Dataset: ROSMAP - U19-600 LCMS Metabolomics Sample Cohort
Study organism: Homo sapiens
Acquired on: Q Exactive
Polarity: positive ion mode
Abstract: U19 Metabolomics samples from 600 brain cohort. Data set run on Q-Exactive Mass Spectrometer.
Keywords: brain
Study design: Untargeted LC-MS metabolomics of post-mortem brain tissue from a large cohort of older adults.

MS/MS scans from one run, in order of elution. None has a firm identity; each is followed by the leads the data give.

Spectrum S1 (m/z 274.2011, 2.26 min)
74.0971 12
91.8879 11
95.0497 35 C6H7O+
99.0445 11 C5H7O2+
109.0649 10 C7H9O+
133.0648 10 C9H9O+
135.0804 11 C9H11O+
153.0910 100
211.1329 44 C12H19O3+ loss of C2H9NO
229.0099 12
Assignment: Ion formula probably C14H28NO4+. Confidence 0.72.

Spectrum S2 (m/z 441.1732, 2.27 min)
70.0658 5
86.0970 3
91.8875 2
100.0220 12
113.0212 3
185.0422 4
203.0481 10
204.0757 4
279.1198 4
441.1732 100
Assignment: By mass alone: 86.0970 C5H12N+, 70.0658 C4H8N+.

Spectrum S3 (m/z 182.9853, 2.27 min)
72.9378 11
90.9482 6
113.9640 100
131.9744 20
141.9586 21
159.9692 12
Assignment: Reads as inorganic or metal-containing ion. Confidence 0.80.

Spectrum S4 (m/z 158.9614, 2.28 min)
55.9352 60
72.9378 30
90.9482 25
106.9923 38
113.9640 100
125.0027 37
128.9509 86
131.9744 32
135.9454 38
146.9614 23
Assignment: Reads as inorganic or metal-containing ion. Confidence 0.80.

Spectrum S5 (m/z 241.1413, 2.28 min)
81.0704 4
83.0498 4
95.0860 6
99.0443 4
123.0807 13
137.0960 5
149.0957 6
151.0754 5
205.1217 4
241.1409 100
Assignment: Losses from the precursor: 2 H2O to 205.1217.

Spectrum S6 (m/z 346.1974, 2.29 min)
72.0815 68 C4H10N+
86.0971 18 C5H12N+
132.1021 22 C6H14NO2+
169.0975 15 C8H13N2O2+
187.1073 21 C8H15N2O3+
211.0754 100
215.1026 18 C9H15N2O4+
225.0915 14
247.1286 19 C10H19N2O5+ loss of C5H9NO
253.0862 20
Assignment: Ion C15H28N3O6+, likely [M+H]+ of C15H27N3O6; structure open. Likely class: Polypeptides. Confidence 0.98.

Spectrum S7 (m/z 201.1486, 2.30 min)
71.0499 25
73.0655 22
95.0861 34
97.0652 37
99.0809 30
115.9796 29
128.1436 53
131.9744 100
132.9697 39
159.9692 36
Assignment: By mass alone: 128.1436 C8H18N+, 99.0809 C6H11O+, 97.0652 C6H9O+, 95.0861 C7H11+.

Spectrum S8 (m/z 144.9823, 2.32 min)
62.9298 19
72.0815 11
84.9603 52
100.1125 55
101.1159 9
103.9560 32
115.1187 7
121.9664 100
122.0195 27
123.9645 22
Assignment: Reads as inorganic or metal-containing ion. Confidence 0.80.

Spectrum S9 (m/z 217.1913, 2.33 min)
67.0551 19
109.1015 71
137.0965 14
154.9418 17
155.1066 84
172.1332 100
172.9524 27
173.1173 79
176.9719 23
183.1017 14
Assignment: Ion formula probably C11H25N2O2+. Another ion of the same compound would help confirm this. Some main peaks are unassigned, so the spectrum may be mixed.

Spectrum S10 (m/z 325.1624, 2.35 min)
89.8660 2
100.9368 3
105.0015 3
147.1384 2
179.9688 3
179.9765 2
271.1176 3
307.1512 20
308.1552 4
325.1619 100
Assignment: Ion formula probably C15H26NaO6+.

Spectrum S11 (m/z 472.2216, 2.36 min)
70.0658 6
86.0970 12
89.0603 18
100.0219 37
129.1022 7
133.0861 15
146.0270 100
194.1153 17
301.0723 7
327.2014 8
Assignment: By mass alone: 133.0861 C6H13O3+, 129.1022 C6H13N2O+, 89.0603 C4H9O2+, 86.0970 C5H12N+. Formula candidates: C19H38NO10S+ 0.14.

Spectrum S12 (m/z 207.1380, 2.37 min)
84.9603 41
95.0860 54 C7H11+
107.0860 18 C8H11+
119.0856 15 C9H11+ loss of C4H8O2
123.0807 30 C8H11O+ loss of C5H8O
149.0961 100 C10H13O+ loss of C3H6O
165.1274 12 C11H17O+ loss of C2H2O
184.9697 15
189.1273 14 C13H17O+ loss of H2O
207.1379 56 C13H19O2+ (precursor)
Assignment: Ion C13H19O2+, likely [M+H]+ of C13H18O2; structure open. Confidence 0.87.
Structure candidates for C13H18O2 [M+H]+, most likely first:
3,5,5-trimethyl-4-[(E)-3-oxobut-1-enyl]cyclohex-3-en-1-one, CC(=O)C=CC1=C(C)CC(=O)CC1(C)C: 7%
4-Oxo-b-ionone, CC(=O)C=CC1=C(C)C(=O)CCC1(C)C: 3%
something else: 90%

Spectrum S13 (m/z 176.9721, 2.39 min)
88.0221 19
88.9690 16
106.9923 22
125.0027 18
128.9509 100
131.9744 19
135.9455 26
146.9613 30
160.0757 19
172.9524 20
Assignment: Reads as inorganic or metal-containing ion. Confidence 0.80.

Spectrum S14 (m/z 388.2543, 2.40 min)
87.0446 4 C4H7O2+
89.0602 100 C4H9O2+
90.0635 5
133.0860 64 C6H13O3+
177.1121 13 C8H17O4+
371.2278 15 C16H35O9+ loss of NH3
Assignment: Likely Octaethylene glycol, OCCOCCOCCOCCOCCOCCOCCOCCO (C16H34O9, [M+NH4]+). Likely class: Organooxygen compounds. Confidence 0.90.
Structure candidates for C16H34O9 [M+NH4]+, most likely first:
Octaethylene glycol, OCCOCCOCCOCCOCCOCCOCCOCCO: 90%
something else: 10%

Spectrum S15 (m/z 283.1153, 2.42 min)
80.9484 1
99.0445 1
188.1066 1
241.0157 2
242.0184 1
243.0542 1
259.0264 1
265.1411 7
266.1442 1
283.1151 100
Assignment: Composition C12H20NaO6+; not identified further. Another ion of the same compound would help confirm this.

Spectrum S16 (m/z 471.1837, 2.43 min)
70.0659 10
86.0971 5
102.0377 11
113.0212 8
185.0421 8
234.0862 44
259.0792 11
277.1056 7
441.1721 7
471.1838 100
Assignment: By mass alone: 86.0971 C5H12N+.

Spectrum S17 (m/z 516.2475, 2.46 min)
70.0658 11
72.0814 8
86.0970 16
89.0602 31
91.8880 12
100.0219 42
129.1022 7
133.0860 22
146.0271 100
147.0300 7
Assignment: By mass alone: 133.0860 C6H13O3+, 129.1022 C6H13N2O+, 89.0602 C4H9O2+, 86.0970 C5H12N+, 72.0814 C4H10N+. Formula candidates: C21H42NO11S+ 0.20.

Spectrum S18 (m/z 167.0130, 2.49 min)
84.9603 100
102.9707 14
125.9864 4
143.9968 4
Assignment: Reads as inorganic or metal-containing ion. Confidence 0.80.

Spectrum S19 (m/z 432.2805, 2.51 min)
86.0969 5
87.0444 5 C4H7O2+
89.0602 100 C4H9O2+
133.0860 64 C6H13O3+
134.0894 4
177.1123 14 C8H17O4+
179.0482 6
Assignment: Likely Nonaethylene glycol, OCCOCCOCCOCCOCCOCCOCCOCCOCCO (C18H38O10, [M+NH4]+). Likely class: Organooxygen compounds. Confidence 0.85.
Structure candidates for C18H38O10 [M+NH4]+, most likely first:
Nonaethylene glycol, OCCOCCOCCOCCOCCOCCOCCOCCOCCO: 85%
something else: 15%

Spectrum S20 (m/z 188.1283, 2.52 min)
83.0861 15 C6H11+
97.1016 32 C7H13+ loss of C2H5NO3
107.0859 41 C8H11+ loss of CH7NO3
124.1123 18 C8H14N+ loss of CH2O2 + H2O
125.0963 45 C8H13O+ loss of CH5NO2
135.0806 31 C9H11O+ loss of 2 H2O + NH3
142.1228 22 C8H16NO+ loss of CH2O2
152.1070 17 C9H14NO+ loss of 2 H2O
153.0911 25 C9H13O2+ loss of H2O + NH3
170.1176 100 C9H16NO2+ loss of H2O
Assignment: [M+H]+ of C9H17NO3; best candidate, uncertain: 9-amino-9-oxononanoic acid, NC(=O)CCCCCCCC(=O)O. Confidence 0.52.
Structure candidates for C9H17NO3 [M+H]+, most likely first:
9-amino-9-oxononanoic acid, NC(=O)CCCCCCCC(=O)O: 52%
8-amino-7-oxononanoic acid, CC(N)C(=O)CCCCCC(=O)O: 7%
8-amino-2-methyl-8-oxooctanoic acid, CC(CCCCCC(N)=O)C(=O)O: 5%
something else: 36%

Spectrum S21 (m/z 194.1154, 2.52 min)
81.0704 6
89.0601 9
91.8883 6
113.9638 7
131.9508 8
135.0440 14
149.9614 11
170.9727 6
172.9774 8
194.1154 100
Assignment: Composition C9H17NNaO2+; not identified further. Another ion of the same compound would help confirm this.

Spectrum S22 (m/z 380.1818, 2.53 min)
72.0815 21 C4H10N+
120.0811 19 C8H10N+
127.0867 9 C6H11N2O+
142.0863 10 C7H12NO2+
166.0863 18 C9H12NO2+
187.1078 100 C8H15N2O3+
188.1111 7
215.1029 14 C9H15N2O4+
Assignment: Tentatively Asp-Val-Phe, CC(C)C(NC(=O)C(N)CC(=O)O)C(=O)NC(Cc1ccccc1)C(=O)O or a related isomer (C18H25N3O6, [M+H]+). Likely class: Polypeptides. Confidence 0.68.
Structure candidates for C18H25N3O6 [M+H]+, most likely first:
Asp-Val-Phe, CC(C)C(NC(=O)C(N)CC(=O)O)C(=O)NC(Cc1ccccc1)C(=O)O: 68%
something else: 32%

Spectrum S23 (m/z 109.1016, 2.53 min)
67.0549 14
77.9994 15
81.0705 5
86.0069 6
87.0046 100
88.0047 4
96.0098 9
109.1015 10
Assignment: Composition C8H13+; not identified further. This scan alone may not settle the call. Some main peaks are unassigned, so the spectrum may be mixed.

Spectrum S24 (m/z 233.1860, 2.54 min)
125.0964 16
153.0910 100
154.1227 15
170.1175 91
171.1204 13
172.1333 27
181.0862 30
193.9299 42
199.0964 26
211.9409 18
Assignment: Composition C11H25N2O3+; not identified further. Another ion of the same compound would help confirm this. Some main peaks are unassigned, so the spectrum may be mixed.

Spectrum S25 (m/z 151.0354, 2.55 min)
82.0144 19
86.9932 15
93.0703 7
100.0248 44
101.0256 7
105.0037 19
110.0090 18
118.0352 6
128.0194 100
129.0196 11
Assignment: Reads as magnesium adduct ion (MgC5H7N2O2+). Confidence 0.79.

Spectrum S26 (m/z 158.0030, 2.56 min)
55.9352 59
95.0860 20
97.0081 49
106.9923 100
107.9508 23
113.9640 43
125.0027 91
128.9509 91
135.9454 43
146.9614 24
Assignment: Reads as iron adduct ion (FeC5H10O2+). This scan alone may not settle the call. Confidence 0.95.

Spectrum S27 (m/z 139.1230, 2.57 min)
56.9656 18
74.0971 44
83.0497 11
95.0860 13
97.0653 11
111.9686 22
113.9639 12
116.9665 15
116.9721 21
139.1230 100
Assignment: Ion formula probably C8H15N2+. This spectrum alone may not be enough to confirm it.

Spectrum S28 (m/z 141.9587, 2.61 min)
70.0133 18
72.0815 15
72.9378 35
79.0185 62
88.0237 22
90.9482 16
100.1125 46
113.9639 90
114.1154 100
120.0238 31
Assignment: Reads as iron adduct ion (FeC3H4NO2+). This scan alone may not settle the call. Confidence 0.95.

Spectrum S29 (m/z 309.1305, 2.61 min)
85.0652 3 C5H9O+
99.0445 2 C5H7O2+
99.0807 2 C6H11O+
114.0122 2
123.0806 4 C8H11O+
125.0962 2 C8H13O+
127.1119 2 C8H15O+
234.0862 36 C11H15NaO4+•
235.0900 6
309.1305 100 C14H22NaO6+ (precursor)
Assignment: Ion C14H22NaO6+, likely [M+Na]+ of C14H22O6; structure open. Likely class: Benzene and substituted derivatives. This scan alone may not settle the call. Confidence 0.92.
Structure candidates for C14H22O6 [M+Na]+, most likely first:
COc1cc(CCCO)cc(OC)c1OC(CO)CO: 31%
something else: 69%

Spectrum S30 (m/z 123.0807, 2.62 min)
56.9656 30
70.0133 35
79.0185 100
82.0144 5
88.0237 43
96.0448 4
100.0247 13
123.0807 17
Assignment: Ion C8H11O+, likely [M+H]+ of C8H10O; structure open.
